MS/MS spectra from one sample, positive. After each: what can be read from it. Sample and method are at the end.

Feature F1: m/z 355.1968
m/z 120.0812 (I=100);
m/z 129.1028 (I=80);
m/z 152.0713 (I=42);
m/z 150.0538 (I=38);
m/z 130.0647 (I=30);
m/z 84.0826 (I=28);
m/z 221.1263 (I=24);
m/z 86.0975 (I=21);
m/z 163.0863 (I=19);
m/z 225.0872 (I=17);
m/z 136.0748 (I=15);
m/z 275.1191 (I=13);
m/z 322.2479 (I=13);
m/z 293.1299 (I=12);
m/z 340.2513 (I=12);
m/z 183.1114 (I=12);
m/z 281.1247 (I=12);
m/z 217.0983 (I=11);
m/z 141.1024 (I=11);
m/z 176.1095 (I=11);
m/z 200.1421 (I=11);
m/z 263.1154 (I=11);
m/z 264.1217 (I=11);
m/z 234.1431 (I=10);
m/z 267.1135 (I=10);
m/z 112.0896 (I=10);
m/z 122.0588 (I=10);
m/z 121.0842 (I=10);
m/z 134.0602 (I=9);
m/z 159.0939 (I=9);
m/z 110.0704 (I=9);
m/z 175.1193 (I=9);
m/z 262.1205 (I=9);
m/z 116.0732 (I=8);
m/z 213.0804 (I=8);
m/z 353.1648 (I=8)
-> By mass alone: 120.0812 C8H10N+, 86.0975 C5H12N+. No confident formula. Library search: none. It comes off at 3.2 min.

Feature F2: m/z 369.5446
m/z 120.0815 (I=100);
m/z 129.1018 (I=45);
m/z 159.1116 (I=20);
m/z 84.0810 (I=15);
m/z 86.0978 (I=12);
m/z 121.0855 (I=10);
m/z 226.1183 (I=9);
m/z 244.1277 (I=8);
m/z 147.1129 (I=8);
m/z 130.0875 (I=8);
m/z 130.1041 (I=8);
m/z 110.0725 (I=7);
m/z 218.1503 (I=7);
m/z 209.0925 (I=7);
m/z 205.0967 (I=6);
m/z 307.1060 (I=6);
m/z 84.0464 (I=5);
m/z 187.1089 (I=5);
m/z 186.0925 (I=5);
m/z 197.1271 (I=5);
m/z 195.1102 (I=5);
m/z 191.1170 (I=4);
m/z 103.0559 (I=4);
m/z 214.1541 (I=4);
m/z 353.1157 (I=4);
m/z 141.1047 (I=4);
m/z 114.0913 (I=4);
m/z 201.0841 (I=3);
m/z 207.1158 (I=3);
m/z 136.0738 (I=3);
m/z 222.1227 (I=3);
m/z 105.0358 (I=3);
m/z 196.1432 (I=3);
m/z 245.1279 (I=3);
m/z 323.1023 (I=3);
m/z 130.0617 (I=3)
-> By mass alone: 147.1129 C6H15N2O2+, 130.0875 C6H12NO2+, 120.0815 C8H10N+, 84.0810 C5H10N+. No confident formula. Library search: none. It comes off at 3.2 min.

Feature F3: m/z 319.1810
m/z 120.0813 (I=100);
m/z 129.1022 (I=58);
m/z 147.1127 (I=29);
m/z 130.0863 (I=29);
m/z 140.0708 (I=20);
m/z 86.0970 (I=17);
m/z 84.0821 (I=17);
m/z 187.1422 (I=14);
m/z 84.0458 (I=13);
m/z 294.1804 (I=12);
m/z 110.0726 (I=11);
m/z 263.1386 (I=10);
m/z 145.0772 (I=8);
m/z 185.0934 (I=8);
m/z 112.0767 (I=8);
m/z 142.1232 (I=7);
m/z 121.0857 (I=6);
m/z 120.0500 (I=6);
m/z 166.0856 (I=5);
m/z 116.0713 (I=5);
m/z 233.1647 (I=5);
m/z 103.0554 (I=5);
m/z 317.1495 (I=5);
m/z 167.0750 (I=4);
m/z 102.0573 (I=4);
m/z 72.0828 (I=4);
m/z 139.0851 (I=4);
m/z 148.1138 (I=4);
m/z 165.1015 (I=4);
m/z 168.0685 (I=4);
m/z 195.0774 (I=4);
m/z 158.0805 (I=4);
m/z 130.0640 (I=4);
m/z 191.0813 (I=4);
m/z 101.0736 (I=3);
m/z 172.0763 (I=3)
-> By mass alone: 147.1127 C6H15N2O2+, 120.0813 C8H10N+, 112.0767 C6H10NO+, 86.0970 C5H12N+, 84.0821 C5H10N+. No confident formula. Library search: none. It comes off at 3.2 min.

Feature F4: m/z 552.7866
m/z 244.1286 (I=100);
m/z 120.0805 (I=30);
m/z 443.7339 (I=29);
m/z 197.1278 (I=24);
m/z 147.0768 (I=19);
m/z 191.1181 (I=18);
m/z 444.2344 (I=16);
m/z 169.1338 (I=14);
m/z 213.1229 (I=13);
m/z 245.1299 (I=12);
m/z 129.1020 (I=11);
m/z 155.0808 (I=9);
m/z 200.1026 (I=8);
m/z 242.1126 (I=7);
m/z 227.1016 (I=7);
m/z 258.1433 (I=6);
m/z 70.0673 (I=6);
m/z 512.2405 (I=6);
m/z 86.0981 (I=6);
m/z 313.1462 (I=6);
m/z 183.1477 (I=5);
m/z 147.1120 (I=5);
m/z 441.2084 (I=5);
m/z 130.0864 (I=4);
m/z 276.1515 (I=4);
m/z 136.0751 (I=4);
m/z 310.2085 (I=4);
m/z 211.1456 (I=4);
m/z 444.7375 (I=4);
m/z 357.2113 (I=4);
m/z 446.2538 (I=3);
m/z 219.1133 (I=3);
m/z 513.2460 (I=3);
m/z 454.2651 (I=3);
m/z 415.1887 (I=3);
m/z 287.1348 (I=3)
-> By mass alone: 147.0768 C5H11N2O3+, 120.0805 C8H10N+. No confident formula. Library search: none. It comes off at 3.3 min.

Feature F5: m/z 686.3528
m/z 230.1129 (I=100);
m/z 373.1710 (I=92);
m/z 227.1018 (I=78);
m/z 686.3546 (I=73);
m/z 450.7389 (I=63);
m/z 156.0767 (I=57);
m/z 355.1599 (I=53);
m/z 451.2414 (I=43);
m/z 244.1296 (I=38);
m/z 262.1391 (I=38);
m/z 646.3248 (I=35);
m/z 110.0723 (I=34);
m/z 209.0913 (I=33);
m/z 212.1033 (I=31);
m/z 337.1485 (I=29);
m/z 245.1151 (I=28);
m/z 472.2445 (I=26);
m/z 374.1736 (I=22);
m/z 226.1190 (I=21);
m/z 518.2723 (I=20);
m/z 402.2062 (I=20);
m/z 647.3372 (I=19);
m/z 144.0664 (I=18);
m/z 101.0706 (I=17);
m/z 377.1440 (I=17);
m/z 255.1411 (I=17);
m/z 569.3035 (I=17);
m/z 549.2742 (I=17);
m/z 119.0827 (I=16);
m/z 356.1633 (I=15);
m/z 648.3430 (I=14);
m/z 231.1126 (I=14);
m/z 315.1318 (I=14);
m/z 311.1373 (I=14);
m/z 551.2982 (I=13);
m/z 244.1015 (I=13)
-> By mass alone: 156.0767 C6H10N3O2+, 144.0664 C6H10NO3+, 101.0706 C4H9N2O+. No confident formula. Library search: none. It comes off at 3.3 min.

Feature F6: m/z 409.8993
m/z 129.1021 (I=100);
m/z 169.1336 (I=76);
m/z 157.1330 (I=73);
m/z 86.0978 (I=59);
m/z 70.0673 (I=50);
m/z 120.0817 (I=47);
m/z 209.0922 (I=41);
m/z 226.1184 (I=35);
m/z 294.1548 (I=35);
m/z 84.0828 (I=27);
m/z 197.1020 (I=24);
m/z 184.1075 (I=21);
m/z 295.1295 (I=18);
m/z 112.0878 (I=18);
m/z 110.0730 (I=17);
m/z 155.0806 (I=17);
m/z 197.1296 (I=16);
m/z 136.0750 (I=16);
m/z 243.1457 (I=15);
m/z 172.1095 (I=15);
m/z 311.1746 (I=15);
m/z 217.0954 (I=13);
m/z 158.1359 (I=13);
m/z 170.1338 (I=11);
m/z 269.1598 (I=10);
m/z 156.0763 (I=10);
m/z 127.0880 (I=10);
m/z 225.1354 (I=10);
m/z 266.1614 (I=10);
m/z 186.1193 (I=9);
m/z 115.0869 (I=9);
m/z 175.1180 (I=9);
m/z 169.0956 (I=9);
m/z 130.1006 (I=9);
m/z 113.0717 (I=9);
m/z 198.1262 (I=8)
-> By mass alone: 127.0880 C6H11N2O+, 120.0817 C8H10N+, 115.0869 C5H11N2O+, 113.0717 C5H9N2O+. No confident formula. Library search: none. It comes off at 3.3 min.

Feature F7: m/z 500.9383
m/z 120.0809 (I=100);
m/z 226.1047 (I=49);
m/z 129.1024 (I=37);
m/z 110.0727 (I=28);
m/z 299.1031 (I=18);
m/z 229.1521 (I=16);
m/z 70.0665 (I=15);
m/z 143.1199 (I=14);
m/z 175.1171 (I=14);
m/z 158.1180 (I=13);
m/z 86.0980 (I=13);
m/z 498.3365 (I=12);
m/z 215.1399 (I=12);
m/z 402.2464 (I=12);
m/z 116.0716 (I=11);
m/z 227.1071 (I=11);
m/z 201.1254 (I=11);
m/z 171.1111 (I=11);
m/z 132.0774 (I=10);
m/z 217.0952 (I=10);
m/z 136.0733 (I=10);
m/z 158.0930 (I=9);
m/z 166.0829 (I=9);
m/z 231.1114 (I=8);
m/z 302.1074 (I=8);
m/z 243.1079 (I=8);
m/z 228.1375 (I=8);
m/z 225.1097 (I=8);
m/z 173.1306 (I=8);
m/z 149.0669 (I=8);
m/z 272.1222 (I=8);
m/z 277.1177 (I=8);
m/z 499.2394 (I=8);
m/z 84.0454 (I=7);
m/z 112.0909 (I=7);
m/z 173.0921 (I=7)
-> By mass alone: 173.0921 C7H13N2O3+, 120.0809 C8H10N+, 116.0716 C5H10NO2+, 84.0454 C4H6NO+. No confident formula. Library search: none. It comes off at 3.3 min.

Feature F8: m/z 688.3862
m/z 214.1549 (I=100) <C10H20N3O2+>;
m/z 242.1488 (I=90) <C9H18N6O2+•>;
m/z 341.2182 (I=46);
m/z 688.3851 (I=38) <precursor>;
m/z 685.3307 (I=36);
m/z 424.2552 (I=35);
m/z 201.1223 (I=34);
m/z 203.1020 (I=33);
m/z 197.1275 (I=31) <C8H15N5O+•>;
m/z 407.2307 (I=31);
m/z 199.1432 (I=29);
m/z 323.2071 (I=27);
m/z 442.2664 (I=27);
m/z 425.2441 (I=25) <C22H35NO7+•>;
m/z 247.1290 (I=24) <C10H19N2O5+>;
m/z 670.3762 (I=23) <C30H52N7O10+ loss of H2O>;
m/z 395.2642 (I=23);
m/z 173.1293 (I=22) <C8H17N2O2+>;
m/z 686.3405 (I=22);
m/z 523.3220 (I=20);
m/z 447.2419 (I=19);
m/z 296.1968 (I=17) <C15H26N3O3+>;
m/z 196.1444 (I=17) <C10H18N3O+>;
m/z 215.1570 (I=17);
m/z 224.1374 (I=15);
m/z 324.1943 (I=14);
m/z 406.2447 (I=14);
m/z 484.3117 (I=13);
m/z 243.1502 (I=13);
m/z 466.3004 (I=13);
m/z 413.2734 (I=13);
m/z 353.2164 (I=13);
m/z 541.3331 (I=13);
m/z 348.1774 (I=12);
m/z 282.1808 (I=12);
m/z 312.2269 (I=12) <C11H30N5O5+>
-> Best ion formula, uncertain: C30H54N7O11+. It comes off at 3.4 min.

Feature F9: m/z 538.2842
m/z 209.1534 (I=100) <C13H21O2+>;
m/z 167.1426 (I=28) <C11H19O+>;
m/z 191.1425 (I=27) <C13H19O+>;
m/z 173.1322 (I=25) <C13H17+>;
m/z 133.1010 (I=24) <C10H13+>;
m/z 133.0494 (I=23) <C5H9O4+>;
m/z 151.1110 (I=17);
m/z 210.1562 (I=15);
m/z 115.0393 (I=15) <C5H7O3+>;
m/z 153.0915 (I=13) <C9H13O2+>;
m/z 147.1172 (I=13) <C11H15+>;
m/z 149.1319 (I=12) <C11H17+>;
m/z 227.1643 (I=12) <C13H23O3+>;
m/z 121.1028 (I=8);
m/z 129.1007 (I=8);
m/z 109.1020 (I=8) <C8H13+>;
m/z 97.0298 (I=8) <C5H5O2+>;
m/z 165.1282 (I=7) <C11H17O+>;
m/z 109.0646 (I=7) <C7H9O+>;
m/z 163.1476 (I=5) <C12H19+>;
m/z 123.1171 (I=5) <C9H15+>;
m/z 87.0459 (I=4);
m/z 134.1054 (I=4);
m/z 107.0863 (I=4) <C8H11+>;
m/z 192.1467 (I=4);
m/z 85.0302 (I=4);
m/z 120.0813 (I=4);
m/z 135.0795 (I=3);
m/z 181.1200 (I=3);
m/z 125.0957 (I=3);
m/z 127.0387 (I=3);
m/z 131.0841 (I=3);
m/z 174.1346 (I=3);
m/z 97.0646 (I=3);
m/z 168.1477 (I=3);
m/z 139.1102 (I=3)
-> Best ion formula, uncertain: C24H44NO12+. It comes off at 3.4 min.

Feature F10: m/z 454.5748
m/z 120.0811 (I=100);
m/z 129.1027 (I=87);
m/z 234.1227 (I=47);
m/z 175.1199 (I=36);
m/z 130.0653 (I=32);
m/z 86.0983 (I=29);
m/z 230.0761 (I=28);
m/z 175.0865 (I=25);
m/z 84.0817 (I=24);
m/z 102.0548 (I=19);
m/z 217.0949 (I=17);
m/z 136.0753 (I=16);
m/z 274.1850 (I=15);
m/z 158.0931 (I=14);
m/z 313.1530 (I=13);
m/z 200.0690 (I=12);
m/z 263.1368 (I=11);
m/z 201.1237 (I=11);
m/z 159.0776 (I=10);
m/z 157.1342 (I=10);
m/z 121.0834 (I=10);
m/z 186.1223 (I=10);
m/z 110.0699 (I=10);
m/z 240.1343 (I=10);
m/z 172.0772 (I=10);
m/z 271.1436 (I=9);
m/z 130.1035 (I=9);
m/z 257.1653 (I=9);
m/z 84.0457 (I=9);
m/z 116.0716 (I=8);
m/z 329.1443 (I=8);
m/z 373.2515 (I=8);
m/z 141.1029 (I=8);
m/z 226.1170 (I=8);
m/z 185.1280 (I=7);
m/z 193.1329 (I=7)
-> By mass alone: 130.0653 C9H8N+, 120.0811 C8H10N+, 116.0716 C5H10NO2+, 102.0548 C4H8NO2+, 84.0817 C5H10N+, 84.0457 C4H6NO+. No confident formula. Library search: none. It comes off at 3.4 min.

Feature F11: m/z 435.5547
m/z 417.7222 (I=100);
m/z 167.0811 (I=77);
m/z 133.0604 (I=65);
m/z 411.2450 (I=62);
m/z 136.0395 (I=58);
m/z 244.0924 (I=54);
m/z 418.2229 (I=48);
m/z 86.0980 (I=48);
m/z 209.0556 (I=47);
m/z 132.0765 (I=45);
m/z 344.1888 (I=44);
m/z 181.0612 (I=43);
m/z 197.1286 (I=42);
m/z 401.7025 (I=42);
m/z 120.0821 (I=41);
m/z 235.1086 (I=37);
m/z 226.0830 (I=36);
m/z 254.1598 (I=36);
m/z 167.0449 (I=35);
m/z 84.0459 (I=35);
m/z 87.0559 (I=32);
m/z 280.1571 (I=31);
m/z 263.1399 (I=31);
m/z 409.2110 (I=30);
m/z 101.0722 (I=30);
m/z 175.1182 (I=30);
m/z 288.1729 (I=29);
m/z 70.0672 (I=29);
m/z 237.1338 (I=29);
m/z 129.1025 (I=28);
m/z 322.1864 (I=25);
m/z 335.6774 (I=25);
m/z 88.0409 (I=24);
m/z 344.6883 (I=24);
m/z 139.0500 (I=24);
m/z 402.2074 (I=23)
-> By mass alone: 139.0500 C6H7N2O2+, 120.0821 C8H10N+, 101.0722 C4H9N2O+, 87.0559 C3H7N2O+. No confident formula. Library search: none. It comes off at 3.5 min.

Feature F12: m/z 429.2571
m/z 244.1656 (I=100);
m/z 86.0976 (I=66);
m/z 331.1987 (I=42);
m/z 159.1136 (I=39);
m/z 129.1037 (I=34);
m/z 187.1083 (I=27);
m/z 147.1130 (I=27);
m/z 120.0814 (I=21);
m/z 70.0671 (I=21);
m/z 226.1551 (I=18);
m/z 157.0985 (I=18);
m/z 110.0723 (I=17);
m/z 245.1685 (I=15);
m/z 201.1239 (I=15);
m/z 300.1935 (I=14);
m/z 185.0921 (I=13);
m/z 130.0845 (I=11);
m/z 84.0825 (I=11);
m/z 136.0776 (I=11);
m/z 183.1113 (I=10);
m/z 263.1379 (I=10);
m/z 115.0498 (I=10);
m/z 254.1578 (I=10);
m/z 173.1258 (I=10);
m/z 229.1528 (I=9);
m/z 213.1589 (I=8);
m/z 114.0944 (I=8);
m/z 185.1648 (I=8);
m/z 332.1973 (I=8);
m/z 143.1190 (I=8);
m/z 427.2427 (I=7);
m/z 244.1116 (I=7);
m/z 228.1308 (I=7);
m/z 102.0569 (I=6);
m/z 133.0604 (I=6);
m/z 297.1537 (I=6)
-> By mass alone: 147.1130 C6H15N2O2+, 143.1190 C7H15N2O+, 129.1037 C6H13N2O+, 120.0814 C8H10N+, 115.0498 C4H7N2O2+, 86.0976 C5H12N+. No confident formula. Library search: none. It comes off at 3.5 min.

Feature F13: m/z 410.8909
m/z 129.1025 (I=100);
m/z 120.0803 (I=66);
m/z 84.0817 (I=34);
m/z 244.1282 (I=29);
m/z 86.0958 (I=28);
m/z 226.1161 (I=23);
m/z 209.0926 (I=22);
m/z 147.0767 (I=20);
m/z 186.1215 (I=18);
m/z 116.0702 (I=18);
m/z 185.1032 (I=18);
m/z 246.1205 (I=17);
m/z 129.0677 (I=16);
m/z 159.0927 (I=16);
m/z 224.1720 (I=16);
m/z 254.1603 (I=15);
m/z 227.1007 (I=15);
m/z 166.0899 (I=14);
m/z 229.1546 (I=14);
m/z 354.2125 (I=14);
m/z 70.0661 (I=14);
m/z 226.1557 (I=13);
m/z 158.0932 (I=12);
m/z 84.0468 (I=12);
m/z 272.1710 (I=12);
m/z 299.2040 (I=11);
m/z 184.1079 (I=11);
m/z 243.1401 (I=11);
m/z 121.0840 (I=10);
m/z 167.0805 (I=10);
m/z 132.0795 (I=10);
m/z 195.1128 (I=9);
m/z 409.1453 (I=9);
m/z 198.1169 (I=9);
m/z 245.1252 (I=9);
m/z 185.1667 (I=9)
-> By mass alone: 147.0767 C5H11N2O3+, 116.0702 C5H10NO2+, 86.0958 C5H12N+, 84.0817 C5H10N+, 70.0661 C4H8N+. No confident formula. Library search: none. It comes off at 3.6 min.

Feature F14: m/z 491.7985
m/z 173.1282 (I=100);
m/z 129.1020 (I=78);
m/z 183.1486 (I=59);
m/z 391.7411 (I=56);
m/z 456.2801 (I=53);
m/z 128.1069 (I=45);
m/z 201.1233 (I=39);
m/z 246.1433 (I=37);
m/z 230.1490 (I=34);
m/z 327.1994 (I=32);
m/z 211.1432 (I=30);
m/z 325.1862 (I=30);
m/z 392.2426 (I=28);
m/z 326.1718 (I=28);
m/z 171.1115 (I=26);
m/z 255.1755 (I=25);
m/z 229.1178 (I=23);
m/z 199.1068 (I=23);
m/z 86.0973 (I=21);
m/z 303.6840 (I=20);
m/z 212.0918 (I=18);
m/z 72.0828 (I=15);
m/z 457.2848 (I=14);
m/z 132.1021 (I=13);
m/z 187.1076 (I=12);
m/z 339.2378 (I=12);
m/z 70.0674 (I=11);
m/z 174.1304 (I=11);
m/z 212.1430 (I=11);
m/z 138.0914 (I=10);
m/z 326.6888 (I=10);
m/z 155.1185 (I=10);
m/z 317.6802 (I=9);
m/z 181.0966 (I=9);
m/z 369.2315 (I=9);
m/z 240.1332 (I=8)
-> By mass alone: 86.0973 C5H12N+. No confident formula. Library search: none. It comes off at 3.6 min.

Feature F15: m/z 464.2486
m/z 120.0810 (I=100) <C8H10N+>;
m/z 129.1021 (I=73) <C6H13N2O+>;
m/z 313.0716 (I=70);
m/z 234.1228 (I=67) <C12H16N3O2+>;
m/z 343.0805 (I=39);
m/z 86.0977 (I=37) <C5H12N+>;
m/z 151.0387 (I=30) <C8H7O3+>;
m/z 130.0653 (I=25) <C9H8N+>;
m/z 217.0939 (I=25) <C7H13N4O4+>;
m/z 197.1272 (I=21) <C8H15N5O+•>;
m/z 175.0872 (I=21) <C10H11N2O+>;
m/z 136.0731 (I=19);
m/z 367.0792 (I=19);
m/z 169.1324 (I=17);
m/z 166.0867 (I=16) <C9H12NO2+>;
m/z 70.0674 (I=15);
m/z 235.1235 (I=14);
m/z 209.0934 (I=14) <C10H13N2O3+>;
m/z 107.0510 (I=13);
m/z 353.0986 (I=13);
m/z 294.1520 (I=13);
m/z 226.1182 (I=12) <C10H16N3O3+>;
m/z 223.1040 (I=12) <C6H15N4O5+>;
m/z 184.1091 (I=12) <C8H14N3O2+>;
m/z 339.0886 (I=12);
m/z 116.0716 (I=11) <C5H10NO2+>;
m/z 243.1469 (I=10) <C10H19N4O3+>;
m/z 344.0783 (I=10);
m/z 192.0989 (I=10) <C6H14N3O4+>;
m/z 121.0855 (I=9);
m/z 144.0800 (I=9);
m/z 175.1201 (I=9) <C6H15N4O2+>;
m/z 379.0782 (I=9);
m/z 84.0794 (I=9);
m/z 110.0724 (I=9) <C5H8N3+>;
m/z 260.0883 (I=9) <C9H14N3O6+>
-> Ion C22H34N5O6+, likely [M+H]+ of C22H33N5O6; structure open. A better scan would help confirm this. It comes off at 3.6 min.

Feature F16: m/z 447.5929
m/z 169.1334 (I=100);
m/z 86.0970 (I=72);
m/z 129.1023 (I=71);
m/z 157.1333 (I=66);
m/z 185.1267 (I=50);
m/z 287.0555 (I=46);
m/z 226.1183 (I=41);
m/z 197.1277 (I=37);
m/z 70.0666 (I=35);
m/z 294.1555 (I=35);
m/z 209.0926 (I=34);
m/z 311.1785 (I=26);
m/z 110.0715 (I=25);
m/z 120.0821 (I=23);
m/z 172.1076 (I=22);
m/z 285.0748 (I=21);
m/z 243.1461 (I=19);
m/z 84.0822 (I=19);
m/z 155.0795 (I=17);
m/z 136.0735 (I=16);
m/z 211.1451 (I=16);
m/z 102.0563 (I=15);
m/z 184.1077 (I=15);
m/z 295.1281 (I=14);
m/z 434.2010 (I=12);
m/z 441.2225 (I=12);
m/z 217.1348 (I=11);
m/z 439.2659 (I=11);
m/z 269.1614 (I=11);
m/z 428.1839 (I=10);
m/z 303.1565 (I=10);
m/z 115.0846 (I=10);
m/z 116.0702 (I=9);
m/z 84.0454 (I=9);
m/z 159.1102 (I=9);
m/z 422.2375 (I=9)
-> By mass alone: 120.0821 C8H10N+, 116.0702 C5H10NO2+, 102.0563 C4H8NO2+, 86.0970 C5H12N+, 84.0454 C4H6NO+. No confident formula. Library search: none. It comes off at 3.7 min.

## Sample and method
Source given for the study: food metagenome
Mass spectrometer: maXis
Extract: ethanol-water (19:1)
Material: Tempeh_fermented_soybean_product
Food category: food_source_plant
Setting: solid material, frozen
Method: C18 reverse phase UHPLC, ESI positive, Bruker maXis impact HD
Study: GFOP - Food - Beverage - Data set 1
